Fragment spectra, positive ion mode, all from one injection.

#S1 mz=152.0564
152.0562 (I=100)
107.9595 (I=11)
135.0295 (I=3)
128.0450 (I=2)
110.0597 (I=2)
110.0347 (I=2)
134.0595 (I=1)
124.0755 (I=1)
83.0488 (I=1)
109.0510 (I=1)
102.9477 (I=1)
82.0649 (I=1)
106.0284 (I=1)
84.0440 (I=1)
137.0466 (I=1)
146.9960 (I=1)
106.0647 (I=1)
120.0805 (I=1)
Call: Ion formula C5H6N5O+; adduct and structure open. Retention time: 1.6 min.

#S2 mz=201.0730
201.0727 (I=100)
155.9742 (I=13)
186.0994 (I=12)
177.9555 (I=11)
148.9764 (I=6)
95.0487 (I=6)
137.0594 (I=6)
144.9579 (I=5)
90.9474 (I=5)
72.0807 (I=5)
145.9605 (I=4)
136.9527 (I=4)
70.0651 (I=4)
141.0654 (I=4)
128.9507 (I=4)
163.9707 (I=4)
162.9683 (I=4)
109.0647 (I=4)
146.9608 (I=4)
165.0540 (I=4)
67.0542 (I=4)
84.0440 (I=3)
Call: Fragments with one fitting formula: 141.0654 C6H9N2O2+, 84.0440 C4H6NO+, 70.0651 C4H8N+. Retention time: 1.6 min.

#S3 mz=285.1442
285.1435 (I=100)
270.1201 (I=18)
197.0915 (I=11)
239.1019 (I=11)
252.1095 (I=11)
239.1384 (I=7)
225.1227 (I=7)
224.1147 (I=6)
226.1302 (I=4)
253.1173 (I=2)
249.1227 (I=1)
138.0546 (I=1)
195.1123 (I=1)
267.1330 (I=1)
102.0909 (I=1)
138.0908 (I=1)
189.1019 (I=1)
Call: [M+H]+ of C13H20N2O5, probably Palythene, CC=CNC1=C(OC)C(=NCC(=O)O)CC(O)(CO)C1. Likely class: Carboxylic acids and derivatives. Retention time: 1.6 min.
Peak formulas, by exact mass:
- 285.1435 precursor
- 270.1201 C12H18N2O5+•
- 267.1330 C13H19N2O4+ (H2O lost)
- 253.1173 C12H17N2O4+ (CH4O lost)
- 252.1095 C12H16N2O4+•
- 249.1227 C13H17N2O3+ (2 H2O lost)
- 239.1384 C12H19N2O3+ (CH2O2 lost)
- 239.1019 C11H15N2O4+ (C2H6O lost)
- 226.1302 C11H18N2O3+•
- 225.1227 C11H17N2O3+ (C2H4O2 lost)
- 224.1147 C11H16N2O3+•
- 197.0915 C9H13N2O3+ (C4H8O2 lost)
- 195.1123 C10H15N2O2+ (C3H6O3 lost)
- 138.0546 C7H8NO2+
Ranked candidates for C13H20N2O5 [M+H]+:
- 0.76 Palythene, CC=CNC1=C(OC)C(=NCC(=O)O)CC(O)(CO)C1
- 0.24 other

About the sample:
Source given for the study: environmental samples
Study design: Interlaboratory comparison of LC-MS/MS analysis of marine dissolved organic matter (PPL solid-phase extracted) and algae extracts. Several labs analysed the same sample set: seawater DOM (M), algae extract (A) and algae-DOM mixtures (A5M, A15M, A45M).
This injection: extract: PPL solid-phase extraction; material: algae extract 15% in marine DOM; method: laboratory 16
Study: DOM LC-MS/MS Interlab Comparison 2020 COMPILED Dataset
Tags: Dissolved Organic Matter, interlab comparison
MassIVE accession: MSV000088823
